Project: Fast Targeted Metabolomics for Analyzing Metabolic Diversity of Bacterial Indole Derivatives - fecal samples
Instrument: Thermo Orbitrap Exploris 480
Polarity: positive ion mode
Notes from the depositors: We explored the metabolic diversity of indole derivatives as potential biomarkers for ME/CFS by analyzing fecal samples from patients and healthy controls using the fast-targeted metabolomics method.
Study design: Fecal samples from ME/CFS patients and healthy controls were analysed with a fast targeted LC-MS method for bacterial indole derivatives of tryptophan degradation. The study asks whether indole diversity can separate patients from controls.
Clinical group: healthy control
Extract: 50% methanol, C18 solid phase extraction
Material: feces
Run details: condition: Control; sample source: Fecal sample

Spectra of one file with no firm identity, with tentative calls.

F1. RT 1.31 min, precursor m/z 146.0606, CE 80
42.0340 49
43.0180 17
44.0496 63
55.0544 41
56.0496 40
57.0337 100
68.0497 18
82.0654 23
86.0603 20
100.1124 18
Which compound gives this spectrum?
Main product ions: 57.0337 C3H5O+, 43.0180 C2H3O+, 42.0340 C2H4N+. Composition C9H8NO+; not identified further.

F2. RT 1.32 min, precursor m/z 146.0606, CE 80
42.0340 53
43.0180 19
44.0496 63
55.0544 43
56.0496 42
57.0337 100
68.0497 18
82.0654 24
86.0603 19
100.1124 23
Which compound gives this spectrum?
Composition C9H8NO+; not identified further.

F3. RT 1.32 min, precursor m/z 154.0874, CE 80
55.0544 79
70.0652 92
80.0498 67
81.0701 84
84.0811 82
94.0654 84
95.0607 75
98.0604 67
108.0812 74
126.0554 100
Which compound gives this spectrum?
Losses from the precursor: C2H4 to 126.0554, CH2O2 to 108.0812, C2H4O2 to 94.0654. Likely formula C8H11NO2 ([M+H]+, ion C8H12NO2+). Confidence 0.73.

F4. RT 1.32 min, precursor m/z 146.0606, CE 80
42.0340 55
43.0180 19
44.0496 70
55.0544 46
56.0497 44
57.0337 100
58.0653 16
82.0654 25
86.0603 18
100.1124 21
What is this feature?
Composition C9H8NO+; not identified further.

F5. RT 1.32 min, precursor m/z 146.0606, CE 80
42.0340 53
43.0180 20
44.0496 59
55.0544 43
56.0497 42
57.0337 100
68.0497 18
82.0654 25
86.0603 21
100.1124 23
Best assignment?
Fragment formulas: 57.0337 C3H5O+, 43.0180 C2H3O+, 42.0340 C2H4N+. Composition C9H8NO+; not identified further.

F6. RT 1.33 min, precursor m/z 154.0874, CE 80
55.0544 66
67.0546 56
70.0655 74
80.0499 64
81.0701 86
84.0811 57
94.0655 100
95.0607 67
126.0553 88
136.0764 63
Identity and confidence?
Losses from the precursor: H2O to 136.0764, C2H4 to 126.0553, C2H4O2 to 94.0655. Likely formula C8H11NO2 ([M+H]+, ion C8H12NO2+). Confidence 0.73.

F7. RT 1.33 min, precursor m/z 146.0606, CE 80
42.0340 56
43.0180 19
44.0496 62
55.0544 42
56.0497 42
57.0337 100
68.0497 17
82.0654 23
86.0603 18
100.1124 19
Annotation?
Main product ions: 57.0337 C3H5O+, 43.0180 C2H3O+, 42.0340 C2H4N+. Composition C9H8NO+; not identified further.

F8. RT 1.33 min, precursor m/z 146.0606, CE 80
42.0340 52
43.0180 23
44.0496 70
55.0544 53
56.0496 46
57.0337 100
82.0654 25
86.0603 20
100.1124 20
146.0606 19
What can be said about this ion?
Assigned ions: 57.0337 C3H5O+, 43.0180 C2H3O+, 42.0340 C2H4N+. Composition C9H8NO+; not identified further.
